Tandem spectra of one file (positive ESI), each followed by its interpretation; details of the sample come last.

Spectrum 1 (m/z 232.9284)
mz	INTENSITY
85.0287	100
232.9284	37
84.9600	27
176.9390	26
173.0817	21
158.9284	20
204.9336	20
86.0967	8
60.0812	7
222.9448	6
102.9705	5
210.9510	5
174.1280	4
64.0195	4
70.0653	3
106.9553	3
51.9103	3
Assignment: Likely inorganic or metal-containing ion. (p = 0.80). RT = 1.9 min

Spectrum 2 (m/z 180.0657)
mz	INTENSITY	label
94.0652	100	C6H8N+ loss of C3H2O3
180.0657	46	precursor
120.0810	45
111.9684	20
136.0756	15	C8H10NO+ loss of CO2
162.0552	14	C9H8NO2+ loss of H2O
129.9794	12
138.0551	9	C7H8NO2+ loss of C2H2O
139.9826	6
139.9634	6
174.9849	3
84.9598	3
157.9745	3
56.9654	3
95.0492	2
Assignment: Likely 4-Acetamidobenzoic acid, CC(=O)Nc1ccc(C(=O)O)cc1 (C9H9NO3, [M+H]+). (p = 0.85). RT = 1.9 min.
Ranked candidates for C9H9NO3 [M+H]+: 4-Acetamidobenzoic acid, CC(=O)Nc1ccc(C(=O)O)cc1 0.85; something else 0.15

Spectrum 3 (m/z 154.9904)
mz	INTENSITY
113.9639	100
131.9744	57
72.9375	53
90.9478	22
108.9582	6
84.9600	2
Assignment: Likely inorganic or metal-containing ion. (p = 0.80). RT = 2.0 min

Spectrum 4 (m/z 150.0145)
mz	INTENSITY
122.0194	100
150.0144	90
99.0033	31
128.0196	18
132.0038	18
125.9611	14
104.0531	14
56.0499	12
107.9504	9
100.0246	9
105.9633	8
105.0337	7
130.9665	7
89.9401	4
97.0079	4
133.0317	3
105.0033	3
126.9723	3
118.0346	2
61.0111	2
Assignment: Precursor loses H2O to 132.0038, CO to 122.0194. RT = 2.0 min

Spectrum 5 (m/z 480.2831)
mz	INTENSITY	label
84.0810	100	C5H10N+
129.1024	91	C6H13N2O+
480.2841	27	precursor
136.0761	25	C8H10NO+
70.0656	19	C4H8N+
86.0967	12	C5H12N+
247.1451	9	C14H19N2O2+
72.0813	8	C4H10N+
352.1872	4	C17H26N3O5+ loss of C6H12N2O
101.1077	4
292.1659	4
84.0445	3
110.0713	3
143.0819	2
130.1059	2
141.1024	2
221.0927	2
144.1385	2
295.3419	2
199.2493	2
Assignment: Ion formula probably C23H38N5O6+. This scan alone may not settle the call. (p = 0.70). RT = 2.0 min

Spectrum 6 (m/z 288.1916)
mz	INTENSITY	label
86.0966	100	C5H12N+
175.1079	11	C7H15N2O3+ loss of C6H11NO
171.1133	11	C8H15N2O2+ loss of C5H11NO2
129.1022	10	C6H13N2O+ loss of C7H13NO3
72.0812	9	C4H10N+
84.0809	8	C5H10N+
143.1180	7	C7H15N2O+ loss of C6H11NO3
90.9770	6
118.0864	5	C5H12NO2+ loss of C8H14N2O2
170.0603	5
69.0703	4	C5H9+
70.0655	4
87.0999	3
Assignment: [M+H]+ of C13H25N3O4; a weak lead is Ile-Gly-Val, CCC(C)C(N)C(=O)NCC(=O)NC(C(=O)O)C(C)C or something close to it. (p = 0.56). RT = 2.0 min.
Ranked candidates for C13H25N3O4 [M+H]+: Ile-Gly-Val, CCC(C)C(N)C(=O)NCC(=O)NC(C(=O)O)C(C)C 0.56; Leu-Gly-Val, CC(C)CC(N)C(=O)NCC(=O)NC(C(=O)O)C(C)C 0.06; something else 0.38

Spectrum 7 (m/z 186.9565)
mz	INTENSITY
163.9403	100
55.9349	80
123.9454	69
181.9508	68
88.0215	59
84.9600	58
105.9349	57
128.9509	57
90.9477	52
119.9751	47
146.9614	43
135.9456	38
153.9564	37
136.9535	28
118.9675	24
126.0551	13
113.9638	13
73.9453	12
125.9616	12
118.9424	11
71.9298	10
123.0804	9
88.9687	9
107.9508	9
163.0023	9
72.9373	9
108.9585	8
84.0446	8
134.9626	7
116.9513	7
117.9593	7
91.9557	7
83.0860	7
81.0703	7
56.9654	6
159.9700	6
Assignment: Likely inorganic or metal-containing ion. (p = 0.80). RT = 2.1 min

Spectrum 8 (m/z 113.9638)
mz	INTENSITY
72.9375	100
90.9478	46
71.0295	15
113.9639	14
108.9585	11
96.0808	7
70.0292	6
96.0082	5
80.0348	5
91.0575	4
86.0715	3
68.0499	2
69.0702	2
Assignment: Probably not a sample metabolite as such: iron adduct ion, FeC2H4NO+. (p = 0.97). RT = 2.1 min

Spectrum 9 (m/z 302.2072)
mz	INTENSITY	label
86.0966	100	C5H12N+
157.1338	83	C8H17N2O+ loss of C6H11NO3
185.1287	29	C9H17N2O2+ loss of C5H11NO2
72.0811	21	C4H10N+
143.1181	20	C7H15N2O+ loss of C7H13NO3
70.0655	11	C4H8N+
171.1136	7	C8H15N2O2+ loss of C6H13NO2
84.0811	6	C5H10N+
285.1238	6
118.0866	6	C5H12NO2+ loss of C9H16N2O2
231.1701	5	C11H23N2O3+ loss of C3H5NO
84.0446	5	C4H6NO+
158.1373	4
195.0919	4
129.1022	4	C6H13N2O+ loss of C8H15NO3
116.0709	3
87.0999	3
Assignment: [M+H]+ of C14H27N3O4; a weak lead is Ala-Ile-Val, CCC(C)C(NC(=O)C(C)N)C(=O)NC(C(=O)O)C(C)C or something close to it. (p = 0.56). RT = 2.1 min.
Ranked candidates for C14H27N3O4 [M+H]+: Ala-Ile-Val, CCC(C)C(NC(=O)C(C)N)C(=O)NC(C(=O)O)C(C)C 0.56; Ala-Leu-Val, CC(C)CC(NC(=O)C(C)N)C(=O)NC(C(=O)O)C(C)C 0.06; something else 0.38

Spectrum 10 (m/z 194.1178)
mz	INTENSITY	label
194.1179	100	precursor
135.0442	56	C8H7O2+ loss of C3H9N
58.0657	18	C3H8N+ loss of C8H8O2
107.0493	3	C7H7O+ loss of C4H9NO
170.9738	2
89.0598	2
136.0475	2
109.9586	1
59.0497	1
142.9787	1
Assignment: [M]+ of C11H16NO2; best candidate, uncertain: (4-carboxyphenyl)methyl-trimethylazanium, C[N+](C)(C)Cc1ccc(C(=O)O)cc1. (p = 0.57). RT = 2.1 min.
Ranked candidates for C11H16NO2 [M]+: (4-carboxyphenyl)methyl-trimethylazanium, C[N+](C)(C)Cc1ccc(C(=O)O)cc1 0.57; (3-carboxyphenyl)methyl-trimethylazanium, C[N+](C)(C)Cc1cccc(C(=O)O)c1 0.06; something else 0.37

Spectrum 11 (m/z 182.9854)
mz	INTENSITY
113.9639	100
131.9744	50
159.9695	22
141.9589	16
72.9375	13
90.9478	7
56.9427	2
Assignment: Likely inorganic or metal-containing ion. (p = 0.80). RT = 2.1 min

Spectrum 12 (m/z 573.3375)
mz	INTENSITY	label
86.0966	100	C5H12N+
573.3375	57	precursor
70.0655	37	C4H8N+
175.1192	30	C6H15N4O2+
72.0811	29	C4H10N+
242.1522	19
313.1852	19	C13H29O8+
185.0922	18	C8H13N2O3+
147.0762	17	C5H11N2O3+
158.0929	13	C6H12N3O2+
129.1024	11	C6H13N2O+
116.0708	10	C5H10NO2+
259.1400	10	C10H19N4O4+
130.0499	6	C5H8NO3+
260.1615	5
143.0818	5	C6H11N2O2+
197.1279	4	C10H17N2O2+
84.0447	4	C4H6NO+
115.0867	4	C5H11N2O+
84.0809	4	C5H10N+
171.1130	4
74.0606	4
144.0767	4
112.0869	4
298.1763	4
102.0549	4
60.0449	3
157.1340	3
185.1291	3
110.0712	3
114.0545	2
Assignment: Ion formula probably C24H45N8O8+. (p = 0.64). RT = 2.2 min

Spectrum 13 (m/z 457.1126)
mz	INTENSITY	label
70.0655	100	C4H8N+
439.1019	84	C17H20N4O8P+ loss of H2O
86.0966	65	C5H12N+
359.1365	52	C17H19N4O5+ from *CC(O)C(O)C(O)Cn1c2nc(=O)nc(O)c-2nc2cc(C)c(C)cc21
243.0879	51	C12H11N4O2+ from *n1c2nc(=O)nc(O)c-2nc2cc(C)c(C)cc21
84.0811	27	C5H10N+
457.1117	26	precursor
129.1025	21	C6H13N2O+
81.0337	18	C5H5O+
84.0447	17	C4H6NO+
99.0441	17	C5H7O2+
185.0921	16	C8H13N2O3+
72.0812	16	C4H10N+
157.0975	14	C7H13N2O2+
117.0548	14	C5H9O3+
341.1255	14	C15H22N2O5P+ loss of C2N2O4
364.2020	9
110.0715	9	C5H8N3+
414.1071	8	C16H21N3O8P+ loss of HNCO
71.0689	6
98.9846	6	H4O4P+
440.1048	6
396.0970	6	C16H19N3O7P+ loss of CH3NO2
120.0810	6	C8H10N+
360.1375	6
136.0760	5	C8H10NO+
407.0240	5
421.0919	5	C17H18N4O7P+ loss of 2 H2O
69.0340	4	C4H5O+
172.0869	4	C10H10N3+
73.0289	4	C3H5O2+
215.1405	4
392.6616	4
60.0448	4
57.0340	3
55.0550	3
Assignment: Likely flavin mononucleotide, Cc1cc2nc3c(O)nc(=O)nc-3n(CC(O)C(O)C(O)COP(=O)(O)O)c2cc1C (C17H21N4O9P, [M+H]+). (p = 0.86). RT = 2.2 min.
Ranked candidates for C17H21N4O9P [M+H]+: flavin mononucleotide, Cc1cc2nc3c(O)nc(=O)nc-3n(CC(O)C(O)C(O)COP(=O)(O)O)c2cc1C 0.86; Cc1cc2nc3c(=O)[nH]c(=O)nc-3n(CC(O)C(OP(=O)(O)O)C(O)CO)c2cc1C 0.04; something else 0.10

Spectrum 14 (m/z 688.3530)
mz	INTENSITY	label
245.0771	100	C9H13N2O6+
102.0550	74	C4H8NO2+
229.0825	65
114.0551	62	C5H8NO2+
86.0966	56	C5H12N+
129.1024	53	C6H13N2O+
84.0809	40	C5H10N+
358.1244	37
147.1133	36	C6H15N2O2+
88.0396	36	C3H6NO2+
218.1502	35	C9H20N3O3+
72.0811	26	C4H10N+
84.0446	25	C4H6NO+
70.0655	25	C4H8N+
130.0863	24	C6H12NO2+
185.0560	18	C7H9N2O4+
688.3526	18	precursor
217.0815	10	C8H13N2O5+
86.0603	9	C4H8NO+
74.0604	9	C3H8NO+
246.0807	8
60.0449	6	C2H6NO+
447.0302	5
348.0204	5
159.0766	5	C6H11N2O3+
197.1284	5	C10H17N2O2+
157.0622	4
97.0758	4	C5H9N2+
175.0432	4
69.0701	4
113.9566	4
Assignment: Ion formula probably C29H50N7O12+. (p = 0.62). RT = 2.2 min

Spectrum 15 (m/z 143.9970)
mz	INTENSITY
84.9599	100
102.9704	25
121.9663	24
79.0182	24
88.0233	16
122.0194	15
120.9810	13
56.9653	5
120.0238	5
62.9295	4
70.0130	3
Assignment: Likely inorganic or metal-containing ion. (p = 0.80). RT = 2.2 min

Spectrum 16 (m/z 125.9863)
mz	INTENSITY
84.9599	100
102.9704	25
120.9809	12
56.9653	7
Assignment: Probably not a sample metabolite as such: calcium adduct ion, CaC3H4NO2+. (p = 0.65). RT = 2.2 min
